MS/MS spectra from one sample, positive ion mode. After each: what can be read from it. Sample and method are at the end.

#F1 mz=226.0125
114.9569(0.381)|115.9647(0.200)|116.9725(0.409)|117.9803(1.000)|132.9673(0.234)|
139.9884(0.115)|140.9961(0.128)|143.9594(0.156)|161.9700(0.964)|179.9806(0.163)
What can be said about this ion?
Likely inorganic or metal-containing ion. RT = 5.9 min

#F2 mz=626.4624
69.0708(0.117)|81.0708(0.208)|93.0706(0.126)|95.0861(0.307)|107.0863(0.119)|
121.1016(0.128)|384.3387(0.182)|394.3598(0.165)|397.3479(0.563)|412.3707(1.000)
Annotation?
Best ion formula, uncertain: C35H64NO8+. RT = 6.5 min.
Assigned peaks: 69.0708 = C5H9+; 81.0708 = C6H9+; 93.0706 = C7H9+; 95.0861 = C7H11+; 107.0863 = C8H11+; 121.1016 = C9H13+

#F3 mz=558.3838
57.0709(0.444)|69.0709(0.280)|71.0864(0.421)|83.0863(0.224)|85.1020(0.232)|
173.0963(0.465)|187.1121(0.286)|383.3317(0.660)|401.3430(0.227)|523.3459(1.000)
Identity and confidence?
Ranked ion formulas (unconfirmed): C33H52NO6+ (93% of fragment height). Losses from the precursor: H2O + NH3 to 523.3459. Small ions: 85.1020 C6H13+, 83.0863 C6H11+, 71.0864 C5H11+, 69.0709 C5H9+, 57.0709 C4H9+. RT = 6.6 min

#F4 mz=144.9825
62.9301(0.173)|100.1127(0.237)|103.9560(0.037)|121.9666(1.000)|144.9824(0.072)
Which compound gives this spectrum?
Likely inorganic or metal-containing ion. RT = 6.7 min

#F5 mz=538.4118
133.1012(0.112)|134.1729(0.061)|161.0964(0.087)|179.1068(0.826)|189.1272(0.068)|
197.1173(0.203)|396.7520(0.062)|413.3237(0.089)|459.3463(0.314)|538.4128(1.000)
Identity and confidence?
Ranked ion formulas (unconfirmed): C31H56NO6+ (75% of fragment height). If C31H56NO6+: fragment formulas: 459.3463 C29H47O4+, 413.3237 C24H45O5+, 197.1173 C11H17O3+, 189.1272 C13H17O+, 179.1068 C11H15O2+, 161.0964 C11H13O+, 133.1012 C10H13+. RT = 6.0 min

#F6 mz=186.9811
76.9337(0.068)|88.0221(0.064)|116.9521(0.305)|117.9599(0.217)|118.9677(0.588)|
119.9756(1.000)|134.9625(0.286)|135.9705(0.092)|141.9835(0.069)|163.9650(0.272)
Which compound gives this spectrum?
Likely inorganic or metal-containing ion. RT = 6.1 min

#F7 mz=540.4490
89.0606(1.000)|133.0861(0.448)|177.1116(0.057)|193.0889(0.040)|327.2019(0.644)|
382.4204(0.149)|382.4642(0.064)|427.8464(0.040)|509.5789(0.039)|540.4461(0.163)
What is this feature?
[M+NH4]+ of C28H58O8; a weak lead is CCCCCCCCCCCCCCOCCOCCOCCOCCOCCOCCOCCO or something close to it. Class: Organooxygen compounds. RT = 7.0 min.
Assigned peaks: 327.2019 = C14H31O8+; 540.4461 = C28H62NO8+ (precursor)
Candidates for C28H58O8 [M+NH4]+, with the chance of each: CCCCCCCCCCCCCCOCCOCCOCCOCCOCCOCCOCCO 59%; other 41%

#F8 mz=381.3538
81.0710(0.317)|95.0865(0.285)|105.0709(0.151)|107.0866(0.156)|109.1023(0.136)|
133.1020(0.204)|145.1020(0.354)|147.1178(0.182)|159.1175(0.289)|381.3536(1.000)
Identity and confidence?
C28H45+; most likely C28H48O2 as [M+H-2H2O]+. No structure assigned. Class: Steroids and steroid derivatives. RT = 6.1 min.
Assigned peaks: 81.0710 = C6H9+; 95.0865 = C7H11+; 105.0709 = C8H9+; 107.0866 = C8H11+; 109.1023 = C8H13+; 133.1020 = C10H13+; 145.1020 = C11H13+; 147.1178 = C11H15+; 159.1175 = C12H15+; 381.3536 = C28H45+ (precursor)
Candidates for C28H48O2 [M+H-2H2O]+, with the chance of each: CC(C)C(C)CCC(C)C1CCC2C3C(O)C=C4CC(O)CCC4(C)C3CCC12C 10%; other 90%

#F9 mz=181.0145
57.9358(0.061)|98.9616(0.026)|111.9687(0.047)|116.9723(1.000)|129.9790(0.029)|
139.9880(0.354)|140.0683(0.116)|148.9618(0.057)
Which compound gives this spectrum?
Likely inorganic or metal-containing ion. RT = 6.1 min

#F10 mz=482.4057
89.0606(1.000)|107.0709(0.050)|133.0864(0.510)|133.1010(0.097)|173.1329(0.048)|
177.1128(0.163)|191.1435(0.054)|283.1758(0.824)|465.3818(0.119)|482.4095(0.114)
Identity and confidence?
C25H56NO7+; most likely C25H52O7 as [M+NH4]+. No structure assigned. RT = 7.0 min.
Assigned peaks: 107.0709 = C4H11O3+; 133.1010 = C10H13+; 173.1329 = C13H17+; 191.1435 = C13H19O+; 283.1758 = C12H27O7+; 465.3818 = C25H53O7+; 482.4095 = C25H56NO7+ (precursor)
Candidates for C25H52O7 [M+NH4]+, with the chance of each: CCCCCCCCCCCCCOCCOCCOCCOCCOCCOCCO 13%; CCCCCCCCCCCC(C)OCCOCCOCCOCCOCCOCCO (in silico) 7%; other 80%

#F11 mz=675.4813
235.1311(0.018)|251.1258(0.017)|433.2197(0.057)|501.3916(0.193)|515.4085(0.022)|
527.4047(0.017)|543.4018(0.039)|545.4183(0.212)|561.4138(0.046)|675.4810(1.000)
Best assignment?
Best ion formula, uncertain: C38H68NaO8+. This ion alone may not settle the call. RT = 7.1 min.
Assigned peaks: 433.2197 = C22H34NaO7+; 527.4047 = C32H56NaO4+; 543.4018 = C32H56NaO5+; 675.4810 = C38H68NaO8+ (precursor)

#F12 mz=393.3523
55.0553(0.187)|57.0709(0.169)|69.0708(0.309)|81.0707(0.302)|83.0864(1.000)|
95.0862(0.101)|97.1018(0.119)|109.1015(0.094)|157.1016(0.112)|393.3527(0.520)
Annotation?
Best ion formula, uncertain: C29H45+. RT = 6.3 min.
Assigned peaks: 55.0553 = C4H7+; 57.0709 = C4H9+; 69.0708 = C5H9+; 81.0707 = C6H9+; 83.0864 = C6H11+; 95.0862 = C7H11+; 97.1018 = C7H13+; 109.1015 = C8H13+; 157.1016 = C12H13+; 393.3527 = C29H45+ (precursor)
Candidates, with the chance of each: 7alpha-Hydroxystigmasterol, CCC(C=CC(C)C1CCC2C3C(O)C=C4CC(O)CCC4(C)C3CCC12C)C(C)C as [M+H-2H2O]+ 8%; CCC(C=CC(C)C1CCC2C3C=CC4=CC=CCC4(C)C3CCC12C)C(C)C as [M+H]+ 5%; CCC(C=CC(C)C1CCC2C3CC=C4CC(O)CC(O)C4(C)C3CCC12C)C(C)C as [M+H-2H2O]+ 5%; other 82%

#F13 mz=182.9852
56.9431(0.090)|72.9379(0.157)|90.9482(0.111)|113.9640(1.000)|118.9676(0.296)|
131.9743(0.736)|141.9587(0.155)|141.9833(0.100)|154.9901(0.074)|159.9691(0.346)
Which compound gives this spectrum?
Likely inorganic or metal-containing ion. RT = 6.4 min

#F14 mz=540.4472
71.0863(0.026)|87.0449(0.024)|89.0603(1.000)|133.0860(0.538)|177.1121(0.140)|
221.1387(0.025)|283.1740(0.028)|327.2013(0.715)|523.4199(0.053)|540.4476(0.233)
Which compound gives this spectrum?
[M+NH4]+ of C28H58O8; a weak lead is CCCCCCCCCCCCCCOCCOCCOCCOCCOCCOCCOCCO or something close to it. Class: Organooxygen compounds. RT = 6.0 min.
Assigned peaks: 327.2013 = C14H31O8+; 523.4199 = C28H59O8+; 540.4476 = C28H62NO8+ (precursor)
Candidates for C28H58O8 [M+NH4]+, with the chance of each: CCCCCCCCCCCCCCOCCOCCOCCOCCOCCOCCOCCO 61%; other 39%

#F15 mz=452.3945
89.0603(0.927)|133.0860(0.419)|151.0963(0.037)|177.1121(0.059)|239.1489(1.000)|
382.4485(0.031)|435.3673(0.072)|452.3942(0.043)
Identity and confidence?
[M+NH4]+ of C24H50O6; probably CCCCCCCCCCCCCCOCCOCCOCCOCCOCCO or a near isomer. Class: Organooxygen compounds. RT = 6.0 min.
Assigned peaks: 239.1489 = C10H23O6+; 435.3673 = C24H51O6+; 452.3942 = C24H54NO6+ (precursor)
Candidates for C24H50O6 [M+NH4]+, with the chance of each: CCCCCCCCCCCCCCOCCOCCOCCOCCOCCO 75%; other 25%

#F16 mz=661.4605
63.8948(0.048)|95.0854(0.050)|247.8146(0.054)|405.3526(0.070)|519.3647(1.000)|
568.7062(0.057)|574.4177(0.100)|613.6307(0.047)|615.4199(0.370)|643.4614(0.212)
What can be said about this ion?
Best ion formula, uncertain: C37H66NaO8+. This scan alone may not settle the call. RT = 6.8 min.
Assigned peaks: 95.0854 = C7H11+; 615.4199 = C35H60NaO7+; 643.4614 = C37H64NaO7+
Candidates for C37H66O8 [M+Na]+, with the chance of each: CCCCCCCCCCCCCCCC(=O)OCC(O)COC(=O)CC=CCC1C(O)CC(O)C1C=CC(O)CCCCC 6%; Bullatalicin, CCCCCCCCCCC(O)C1CCC(C(O)CCC(O)C2CCC(CCCCCCCC(O)CC3=CC(C)OC3=O)O2)O1 4%; CCCCCCCCCCCCCCCC(=O)OC(CO)COC(=O)CC=CCC1C(O)CC(O)C1C=CC(O)CCCCC 3%; other 87%

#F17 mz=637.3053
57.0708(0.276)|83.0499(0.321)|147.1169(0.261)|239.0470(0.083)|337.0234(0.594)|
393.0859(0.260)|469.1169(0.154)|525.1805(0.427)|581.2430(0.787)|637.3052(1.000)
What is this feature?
Best ion formula, uncertain: C33H51O8P2+. RT = 5.9 min.
Assigned peaks: 57.0708 = C4H9+; 83.0499 = C5H7O+; 147.1169 = C11H15+; 393.0859 = C15H23O8P2+; 469.1169 = C21H27O8P2+; 525.1805 = C25H35O8P2+; 581.2430 = C29H43O8P2+; 637.3052 = C33H51O8P2+ (precursor)

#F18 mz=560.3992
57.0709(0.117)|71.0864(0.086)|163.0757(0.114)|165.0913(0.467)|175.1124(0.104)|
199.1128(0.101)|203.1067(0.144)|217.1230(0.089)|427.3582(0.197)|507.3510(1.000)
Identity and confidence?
Ranked ion formulas (unconfirmed): C33H54NO6+ (100% of fragment height). Small ions: 71.0864 C5H11+, 57.0709 C4H9+. RT = 6.5 min

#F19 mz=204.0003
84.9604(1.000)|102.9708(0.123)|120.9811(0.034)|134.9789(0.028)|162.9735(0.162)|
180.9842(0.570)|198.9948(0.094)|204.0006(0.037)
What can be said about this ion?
Likely inorganic or metal-containing ion. RT = 6.0 min

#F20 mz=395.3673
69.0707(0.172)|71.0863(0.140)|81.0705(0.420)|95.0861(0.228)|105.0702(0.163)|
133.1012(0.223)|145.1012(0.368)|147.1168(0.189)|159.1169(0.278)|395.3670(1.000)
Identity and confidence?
C29H47+; most likely C29H50O2 as [M+H-2H2O]+. No structure assigned. Class: Steroids and steroid derivatives. RT = 6.4 min.
Assigned peaks: 69.0707 = C5H9+; 71.0863 = C5H11+; 81.0705 = C6H9+; 95.0861 = C7H11+; 105.0702 = C8H9+; 133.1012 = C10H13+; 145.1012 = C11H13+; 147.1168 = C11H15+; 159.1169 = C12H15+; 395.3670 = C29H47+ (precursor)

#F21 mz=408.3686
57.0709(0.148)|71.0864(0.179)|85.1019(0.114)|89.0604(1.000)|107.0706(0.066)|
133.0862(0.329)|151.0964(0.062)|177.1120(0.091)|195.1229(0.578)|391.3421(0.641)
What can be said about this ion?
[M+NH4]+ of C22H46O5; a weak lead is 2-[2-[2-(2-tetradecoxyethoxy)ethoxy]ethoxy]ethanol, CCCCCCCCCCCCCCOCCOCCOCCOCCO or something close to it. Class: Organooxygen compounds. RT = 6.1 min.
Assigned peaks: 57.0709 = C4H9+; 71.0864 = C5H11+; 85.1019 = C6H13+; 107.0706 = C4H11O3+; 151.0964 = C6H15O4+; 195.1229 = C8H19O5+; 391.3421 = C22H47O5+
Candidates for C22H46O5 [M+NH4]+, with the chance of each: 2-[2-[2-(2-tetradecoxyethoxy)ethoxy]ethoxy]ethanol, CCCCCCCCCCCCCCOCCOCCOCCOCCO 69%; other 31%

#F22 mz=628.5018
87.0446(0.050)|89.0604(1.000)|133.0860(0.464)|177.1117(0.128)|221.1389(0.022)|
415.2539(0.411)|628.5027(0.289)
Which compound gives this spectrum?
[M+NH4]+ of C32H66O10; a weak lead is CCCCCCCCCCCCCCOCCOCCOCCOCCOCCOCCOCCOCCOCCO or something close to it. Class: Organooxygen compounds. RT = 5.9 min.
Assigned peaks: 87.0446 = C4H7O2+; 89.0604 = C4H9O2+; 133.0860 = C6H13O3+; 177.1117 = C8H17O4+; 415.2539 = C18H39O10+; 628.5027 = C32H70NO10+ (precursor)
Candidates for C32H66O10 [M+NH4]+, with the chance of each: CCCCCCCCCCCCCCOCCOCCOCCOCCOCCOCCOCCOCCOCCO 66%; other 34%

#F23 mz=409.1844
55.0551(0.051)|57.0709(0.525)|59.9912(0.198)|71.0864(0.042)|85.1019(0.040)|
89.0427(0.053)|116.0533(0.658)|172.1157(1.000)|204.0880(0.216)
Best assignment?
Small ions: 57.0709 C4H9+, 55.0551 C4H7+. RT = 6.5 min

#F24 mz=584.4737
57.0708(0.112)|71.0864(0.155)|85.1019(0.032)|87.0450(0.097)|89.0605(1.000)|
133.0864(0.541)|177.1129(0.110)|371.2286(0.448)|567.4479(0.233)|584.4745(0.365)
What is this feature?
[M+NH4]+ of C30H62O9; probably CCCCCCCCCCCCCCOCCOCCOCCOCCOCCOCCOCCOCCO or a near isomer. Class: Organooxygen compounds. RT = 6.0 min.
Assigned peaks: 57.0708 = C4H9+; 71.0864 = C5H11+; 87.0450 = C4H7O2+; 89.0605 = C4H9O2+; 133.0864 = C6H13O3+; 177.1129 = C8H17O4+; 371.2286 = C16H35O9+; 567.4479 = C30H63O9+; 584.4745 = C30H66NO9+ (precursor)
Candidates for C30H62O9 [M+NH4]+, with the chance of each: CCCCCCCCCCCCCCOCCOCCOCCOCCOCCOCCOCCOCCO 71%; other 29%

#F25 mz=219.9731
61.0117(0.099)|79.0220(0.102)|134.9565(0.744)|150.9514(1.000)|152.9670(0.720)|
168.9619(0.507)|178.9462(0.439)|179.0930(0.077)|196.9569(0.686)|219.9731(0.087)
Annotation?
Likely inorganic or metal-containing ion. RT = 6.5 min

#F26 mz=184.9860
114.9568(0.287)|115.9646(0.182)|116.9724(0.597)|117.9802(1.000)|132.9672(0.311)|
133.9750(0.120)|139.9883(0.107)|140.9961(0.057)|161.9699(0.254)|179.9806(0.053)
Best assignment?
Likely inorganic or metal-containing ion. RT = 6.6 min

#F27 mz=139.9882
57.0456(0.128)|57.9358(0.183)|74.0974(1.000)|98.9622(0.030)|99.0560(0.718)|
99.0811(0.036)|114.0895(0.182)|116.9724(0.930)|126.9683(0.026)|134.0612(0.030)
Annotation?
Unknown. RT = 6.8 min

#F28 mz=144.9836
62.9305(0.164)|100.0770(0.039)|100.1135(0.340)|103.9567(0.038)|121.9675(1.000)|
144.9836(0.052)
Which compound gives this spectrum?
Likely inorganic or metal-containing ion. RT = 6.2 min

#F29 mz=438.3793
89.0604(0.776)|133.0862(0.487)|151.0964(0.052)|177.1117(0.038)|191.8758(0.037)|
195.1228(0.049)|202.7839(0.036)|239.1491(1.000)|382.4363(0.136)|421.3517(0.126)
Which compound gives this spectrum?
C23H52NO6+; most likely C23H48O6 as [M+NH4]+. No structure assigned. Class: Organooxygen compounds. RT = 7.1 min.
Assigned peaks: 151.0964 = C6H15O4+; 195.1228 = C8H19O5+; 239.1491 = C10H23O6+; 421.3517 = C23H49O6+
Candidates for C23H48O6 [M+NH4]+, with the chance of each: 2-[2-[2-[2-(2-tridecoxyethoxy)ethoxy]ethoxy]ethoxy]ethanol, CCCCCCCCCCCCCOCCOCCOCCOCCOCCO 15%; CCCCCCCCCCCC(C)OCCOCCOCCOCCOCCO (in silico) 5%; other 80%

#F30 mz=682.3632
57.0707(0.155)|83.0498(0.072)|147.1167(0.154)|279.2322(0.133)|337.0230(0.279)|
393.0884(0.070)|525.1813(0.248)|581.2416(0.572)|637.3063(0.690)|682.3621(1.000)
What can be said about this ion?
Losses from the precursor: C2H7N to 637.3063. Small ions: 57.0707 C4H9+. RT = 6.0 min

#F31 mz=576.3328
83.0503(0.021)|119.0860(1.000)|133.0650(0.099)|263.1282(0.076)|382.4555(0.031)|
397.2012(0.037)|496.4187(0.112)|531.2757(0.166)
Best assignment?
Ranked ion formulas (unconfirmed): C35H46NO6+ (82% of fragment height). Losses from the precursor: C2H7N to 531.2757. RT = 5.9 min

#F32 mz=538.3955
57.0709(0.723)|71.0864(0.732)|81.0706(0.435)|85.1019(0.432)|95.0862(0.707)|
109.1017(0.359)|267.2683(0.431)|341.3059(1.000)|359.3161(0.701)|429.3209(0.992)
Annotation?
Likely the lipid MGMG 18:0 (C27H52O9, [M+NH4]+). RT = 5.8 min.
Assigned peaks: 57.0709 = C4H9+; 71.0864 = C5H11+; 81.0706 = C6H9+; 85.1019 = C6H13+; 95.0862 = C7H11+; 109.1017 = C8H13+; 267.2683 = C18H35O+; 341.3059 = C21H41O3+; 359.3161 = C21H43O4+; 429.3209 = C24H45O6+

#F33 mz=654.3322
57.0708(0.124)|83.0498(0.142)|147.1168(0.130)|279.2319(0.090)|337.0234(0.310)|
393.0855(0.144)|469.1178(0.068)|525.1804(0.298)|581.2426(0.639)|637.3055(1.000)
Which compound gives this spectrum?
Tentatively CC(C)(C)c1ccc(OP2(=O)OCC3(CO2)COP(=O)(Oc2ccc(C(C)(C)C)cc2C(C)(C)C)OC3)c(C(C)(C)C)c1 (C33H50O8P2, [M+NH4]+). RT = 6.0 min.
Assigned peaks: 57.0708 = C4H9+; 83.0498 = C5H7O+; 147.1168 = C11H15+; 279.2319 = C18H31O2+; 393.0855 = C15H23O8P2+; 469.1178 = C21H27O8P2+; 525.1804 = C25H35O8P2+; 581.2426 = C29H43O8P2+; 637.3055 = C33H51O8P2+
Candidates for C33H50O8P2 [M+NH4]+, with the chance of each: CC(C)(C)c1ccc(OP2(=O)OCC3(CO2)COP(=O)(Oc2ccc(C(C)(C)C)cc2C(C)(C)C)OC3)c(C(C)(C)C)c1 50%; other 50%

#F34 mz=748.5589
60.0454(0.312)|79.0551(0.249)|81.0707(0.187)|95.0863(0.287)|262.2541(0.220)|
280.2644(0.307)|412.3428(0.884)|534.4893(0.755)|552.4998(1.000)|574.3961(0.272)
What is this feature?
Ranked ion formulas (unconfirmed): C40H78NO11+ (100% of fragment height). Small ions: 95.0863 C7H11+, 81.0707 C6H9+, 79.0551 C6H7+, 60.0454 C2H6NO+. RT = 6.6 min

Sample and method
Organism or sample type: Ficus exasperata
Instrument: Q Exactive
Sample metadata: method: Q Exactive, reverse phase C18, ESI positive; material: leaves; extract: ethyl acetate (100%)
Title: sdiv ecometabolomics toydataset
MassIVE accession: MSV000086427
